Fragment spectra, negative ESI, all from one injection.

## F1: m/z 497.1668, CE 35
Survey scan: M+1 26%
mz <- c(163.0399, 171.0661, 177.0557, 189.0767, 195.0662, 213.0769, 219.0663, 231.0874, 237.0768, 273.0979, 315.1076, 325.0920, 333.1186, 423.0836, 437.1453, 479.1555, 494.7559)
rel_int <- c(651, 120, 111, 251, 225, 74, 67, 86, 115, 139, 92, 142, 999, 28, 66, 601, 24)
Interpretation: Likely formula C23H30O12 ([M-H]-, ion C23H29O12-). Estimated probability 0.86. Elutes at 44.3 min.
Annotated peaks: 163.0399 = C9H7O3-; 171.0661 = C8H11O4-; 177.0557 = C10H9O3-; 189.0767 = C8H13O5-; 195.0662 = C10H11O4-; 213.0769 = C10H13O5-; 219.0663 = C12H11O4-; 231.0874 = C10H15O6-; 237.0768 = C12H13O5-; 273.0979 = C12H17O7-; 315.1076 = C14H19O8- (loss of C9H10O4); 325.0920 = C15H17O8- (loss of C8H12O4); 333.1186 = C14H21O9- (loss of C9H8O3); 437.1453 = C21H25O10- (loss of C2H4O2); 479.1555 = C23H27O11- (loss of H2O)

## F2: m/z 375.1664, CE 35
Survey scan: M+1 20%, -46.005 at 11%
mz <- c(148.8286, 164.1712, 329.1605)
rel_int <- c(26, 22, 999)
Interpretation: Neutral losses: CH2O2 to 329.1605. Ranked ion formulas (unconfirmed): C17H27O9-, score 0.60. Elutes at 44.7 min.

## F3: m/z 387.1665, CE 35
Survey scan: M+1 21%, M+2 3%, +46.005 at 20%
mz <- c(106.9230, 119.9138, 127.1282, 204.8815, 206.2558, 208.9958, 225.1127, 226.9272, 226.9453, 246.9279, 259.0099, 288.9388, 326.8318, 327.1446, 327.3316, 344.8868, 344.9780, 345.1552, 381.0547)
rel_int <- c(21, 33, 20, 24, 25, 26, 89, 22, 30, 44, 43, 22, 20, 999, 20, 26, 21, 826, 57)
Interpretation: Neutral losses: C2H2O to 345.1552, C2H4O2 to 327.1446. Ranked ion formulas (unconfirmed): C18H27O9-, score 0.83. Top candidate: [M-H]- of C18H28O9. If C18H27O9-: fragments: 345.1552 C16H25O8-, 327.1446 C16H23O7-, 259.0099 C9H7O9-, 225.1127 C12H17O4-. Elutes at 45.5 min.

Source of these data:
Listed for the study as a whole: Petroselinum crispum, blank sample
Acquired on: LTQ-FT (Thermo Fisher Scientific)
This injection: cultivar: Paramount; organism: Petroselinum crispum; treatment: greenhouse grown, 15N labeled; tissue: shoot
Dataset: LC-MS analysis of parsley
